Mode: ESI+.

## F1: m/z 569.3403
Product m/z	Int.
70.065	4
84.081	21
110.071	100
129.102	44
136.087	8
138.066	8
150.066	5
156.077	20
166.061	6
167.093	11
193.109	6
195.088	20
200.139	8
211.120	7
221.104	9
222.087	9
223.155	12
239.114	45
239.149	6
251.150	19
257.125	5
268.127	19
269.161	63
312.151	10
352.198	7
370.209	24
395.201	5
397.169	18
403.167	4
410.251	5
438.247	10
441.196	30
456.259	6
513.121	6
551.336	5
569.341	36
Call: Tentative composition C25H45N8O7+. (p = 0.56). RT 0.4 min.

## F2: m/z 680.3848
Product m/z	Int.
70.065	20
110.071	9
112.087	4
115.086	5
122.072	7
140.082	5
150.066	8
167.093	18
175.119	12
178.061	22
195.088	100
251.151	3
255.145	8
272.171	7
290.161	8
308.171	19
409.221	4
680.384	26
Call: By mass alone: 167.093 C7H11N4O+, 110.071 C5H8N3+, 70.065 C4H8N+. Often a marker: 70.065 (proline immonium); isomers are possible. RT 0.4 min.

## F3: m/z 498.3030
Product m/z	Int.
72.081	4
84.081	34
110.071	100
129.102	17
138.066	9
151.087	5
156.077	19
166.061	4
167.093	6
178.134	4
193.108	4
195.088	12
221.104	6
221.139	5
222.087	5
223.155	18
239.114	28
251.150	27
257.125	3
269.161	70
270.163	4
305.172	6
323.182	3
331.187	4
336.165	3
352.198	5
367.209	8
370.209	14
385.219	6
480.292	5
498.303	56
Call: Ion C22H40N7O6+, likely [M+H]+ of C22H39N7O6; structure open. (p = 0.77). RT 0.4 min.

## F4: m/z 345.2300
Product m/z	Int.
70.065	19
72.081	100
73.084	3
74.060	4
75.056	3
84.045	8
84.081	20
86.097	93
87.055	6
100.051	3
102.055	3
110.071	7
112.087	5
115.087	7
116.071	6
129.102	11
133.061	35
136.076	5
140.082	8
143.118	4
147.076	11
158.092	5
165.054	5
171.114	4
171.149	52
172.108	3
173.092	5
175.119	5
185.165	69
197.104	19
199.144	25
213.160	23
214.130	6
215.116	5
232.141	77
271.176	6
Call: By mass alone: 171.149 C9H19N2O+, 86.097 C5H12N+, 72.081 C4H10N+. Often a marker: 86.097 (leucine or isoleucine immonium); isomers are possible. RT 0.4 min.

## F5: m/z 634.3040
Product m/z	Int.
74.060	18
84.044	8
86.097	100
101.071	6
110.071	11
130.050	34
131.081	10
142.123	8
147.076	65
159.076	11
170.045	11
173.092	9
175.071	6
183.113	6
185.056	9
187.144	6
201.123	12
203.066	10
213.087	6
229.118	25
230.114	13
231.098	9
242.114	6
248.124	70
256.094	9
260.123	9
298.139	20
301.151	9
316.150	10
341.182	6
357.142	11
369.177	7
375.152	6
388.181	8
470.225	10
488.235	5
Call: Tentative composition C25H44N7O12+. (p = 0.52). RT 0.4 min.

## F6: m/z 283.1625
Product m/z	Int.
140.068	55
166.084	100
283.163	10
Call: Ranked ion formulas (unconfirmed): C12H24N2NaO4+ (76% of fragment height). RT 0.3 min.

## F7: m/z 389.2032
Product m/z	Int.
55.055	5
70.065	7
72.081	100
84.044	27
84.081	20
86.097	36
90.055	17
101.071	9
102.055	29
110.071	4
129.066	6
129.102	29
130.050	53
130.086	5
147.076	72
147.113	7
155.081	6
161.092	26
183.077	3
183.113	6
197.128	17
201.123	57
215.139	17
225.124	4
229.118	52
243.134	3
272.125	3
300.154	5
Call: Ion C16H29N4O7+, likely [M+H]+ of C16H28N4O7; structure open. (p = 0.78). RT 0.4 min.
Structure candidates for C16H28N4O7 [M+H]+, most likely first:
Ile-Glu-Gln, CCC(C)C(N)C(=O)NC(CCC(=O)O)C(=O)NC(CCC(N)=O)C(=O)O, p=0.06
CC(NC(=O)C(C)NC(=O)C(NC(=O)C(N)CCC(=O)O)C(C)C)C(=O)O (in silico), p=0.05
CC(NC(=O)C(C)NC(=O)C(CCC(=O)O)NC(=O)C(N)C(C)C)C(=O)O (in silico), p=0.04
not listed, p=0.85

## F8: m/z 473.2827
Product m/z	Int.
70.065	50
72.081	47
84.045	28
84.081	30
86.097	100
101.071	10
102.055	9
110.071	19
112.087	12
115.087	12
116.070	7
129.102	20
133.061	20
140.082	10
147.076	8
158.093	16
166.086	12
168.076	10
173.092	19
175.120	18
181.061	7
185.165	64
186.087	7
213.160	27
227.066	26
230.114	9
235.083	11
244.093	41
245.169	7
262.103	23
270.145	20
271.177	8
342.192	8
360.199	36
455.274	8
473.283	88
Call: By mass alone: 86.097 C5H12N+, 72.081 C4H10N+, 70.065 C4H8N+. Often a marker: 86.097 (leucine or isoleucine immonium), 70.065 (proline immonium); isomers are possible. Ranked ion formulas (unconfirmed): C19H37N8O6+ (100% of fragment height). RT 0.4 min.

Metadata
Source: Mus musculus
Mass spectrometer: Q Exactive
Study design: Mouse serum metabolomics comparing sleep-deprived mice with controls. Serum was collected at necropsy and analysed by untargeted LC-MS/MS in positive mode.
Strain: C57BL/6N
Material: serum
Method: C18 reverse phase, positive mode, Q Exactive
Treatment: control (no sleep deprivation)
Health: healthy
Extract: methanol-water (4:1)
Title: ONR Primary - plasma
